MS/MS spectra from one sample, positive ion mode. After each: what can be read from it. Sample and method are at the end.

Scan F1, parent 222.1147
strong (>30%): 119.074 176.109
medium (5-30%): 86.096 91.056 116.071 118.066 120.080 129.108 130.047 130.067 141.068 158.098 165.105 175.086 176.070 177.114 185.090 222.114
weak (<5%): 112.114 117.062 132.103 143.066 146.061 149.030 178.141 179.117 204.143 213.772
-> Ion formula probably C12H16NO3+. RT 0.7 min.

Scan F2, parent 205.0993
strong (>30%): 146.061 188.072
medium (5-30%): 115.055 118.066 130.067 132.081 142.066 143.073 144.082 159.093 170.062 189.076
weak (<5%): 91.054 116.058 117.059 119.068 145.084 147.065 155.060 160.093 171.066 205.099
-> The ion is C11H13N2O2+. A better scan would help confirm this. RT 0.7 min.

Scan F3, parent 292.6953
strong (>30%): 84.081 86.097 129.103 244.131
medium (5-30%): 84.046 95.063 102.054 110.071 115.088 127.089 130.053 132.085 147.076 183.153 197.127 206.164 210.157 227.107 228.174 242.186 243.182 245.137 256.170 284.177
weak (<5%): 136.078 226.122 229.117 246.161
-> Fragments with one fitting formula: 86.097 C5H12N+, 84.081 C5H10N+, 84.046 C4H6NO+. Often a marker: 86.097 (leucine or isoleucine immonium), 84.081 (lysine or pipecolate immonium), 84.046 (glutamate or glutamine fragment); isomers are possible. Formula: undetermined. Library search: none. RT 2.1 min.

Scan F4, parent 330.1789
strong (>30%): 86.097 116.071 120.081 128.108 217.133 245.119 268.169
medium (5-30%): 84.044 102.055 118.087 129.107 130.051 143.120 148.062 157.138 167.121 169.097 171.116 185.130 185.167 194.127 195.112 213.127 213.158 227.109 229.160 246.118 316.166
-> Fragments with one fitting formula: 118.087 C5H12NO2+, 116.071 C5H10NO2+, 102.055 C4H8NO2+, 86.097 C5H12N+, 84.044 C4H6NO+. Often a marker: 86.097 (leucine or isoleucine immonium); isomers are possible. Formula: undetermined. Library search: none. RT 2.5 min.

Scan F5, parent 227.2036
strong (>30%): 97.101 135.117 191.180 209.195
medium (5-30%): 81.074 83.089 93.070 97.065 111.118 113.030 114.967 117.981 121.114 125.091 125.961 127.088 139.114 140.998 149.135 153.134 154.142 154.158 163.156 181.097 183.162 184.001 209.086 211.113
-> Fragments with one fitting formula: 111.118 C8H15+. Formula: undetermined. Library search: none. RT 4.1 min.

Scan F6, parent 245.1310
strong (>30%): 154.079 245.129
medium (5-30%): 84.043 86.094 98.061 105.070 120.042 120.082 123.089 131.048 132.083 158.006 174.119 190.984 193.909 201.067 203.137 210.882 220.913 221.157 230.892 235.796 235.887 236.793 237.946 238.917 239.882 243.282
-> Ion formula probably C14H17N2O2+. A better scan would help confirm this. Some main peaks are unassigned, so the spectrum may be mixed. RT 5.6 min.

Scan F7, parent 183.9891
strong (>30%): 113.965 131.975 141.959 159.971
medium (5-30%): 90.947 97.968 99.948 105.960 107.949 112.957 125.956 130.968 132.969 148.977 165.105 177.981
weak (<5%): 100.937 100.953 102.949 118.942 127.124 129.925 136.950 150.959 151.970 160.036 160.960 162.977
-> Reads as inorganic or metal-containing ion. Confidence 0.80. RT 12.9 min.

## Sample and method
Sample origin: Lactococcus lactis
MS platform: maXis 4G
Study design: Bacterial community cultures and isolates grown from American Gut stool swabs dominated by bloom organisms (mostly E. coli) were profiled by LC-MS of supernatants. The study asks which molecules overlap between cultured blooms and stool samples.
Extract: solid-phase extraction, methanol eluate
Material: culture supernatant
Medium: tryptic soy broth
Dataset: AMG Bloom Attack
Keywords: bacteria, cultures, bloom
MassIVE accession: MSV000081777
